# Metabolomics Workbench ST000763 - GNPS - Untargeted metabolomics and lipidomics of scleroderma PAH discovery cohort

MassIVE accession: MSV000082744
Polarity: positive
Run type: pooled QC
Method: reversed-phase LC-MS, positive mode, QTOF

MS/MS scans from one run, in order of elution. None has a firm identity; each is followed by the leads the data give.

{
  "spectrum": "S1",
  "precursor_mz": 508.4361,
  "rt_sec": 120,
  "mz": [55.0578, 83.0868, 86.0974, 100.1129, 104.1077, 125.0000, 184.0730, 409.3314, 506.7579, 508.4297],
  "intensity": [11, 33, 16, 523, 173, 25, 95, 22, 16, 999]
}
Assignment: Tentative composition C31H58NO4+. This spectrum alone may not be enough to confirm it.
Assigned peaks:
- m/z 184.0730 C9H12O4+•
- m/z 409.3314 C25H45O4+

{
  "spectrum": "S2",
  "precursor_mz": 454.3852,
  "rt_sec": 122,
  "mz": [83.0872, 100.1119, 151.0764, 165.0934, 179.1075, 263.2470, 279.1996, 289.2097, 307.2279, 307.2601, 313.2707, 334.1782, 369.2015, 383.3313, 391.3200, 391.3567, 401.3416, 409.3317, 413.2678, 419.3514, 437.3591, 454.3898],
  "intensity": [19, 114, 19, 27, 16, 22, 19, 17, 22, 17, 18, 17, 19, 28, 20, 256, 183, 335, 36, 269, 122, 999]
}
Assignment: Mass differences fit NH3 to 437.3591. By mass alone: 100.1119 C6H14N+.

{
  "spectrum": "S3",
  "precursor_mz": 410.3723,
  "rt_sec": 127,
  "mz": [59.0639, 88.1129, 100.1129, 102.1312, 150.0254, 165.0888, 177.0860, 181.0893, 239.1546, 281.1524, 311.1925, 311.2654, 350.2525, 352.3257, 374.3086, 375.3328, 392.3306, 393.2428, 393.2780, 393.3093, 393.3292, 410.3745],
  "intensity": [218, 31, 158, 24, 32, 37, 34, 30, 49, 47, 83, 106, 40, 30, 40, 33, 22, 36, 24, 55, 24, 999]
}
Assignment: By mass alone: 100.1129 C6H14N+, 88.1129 C5H14N+.
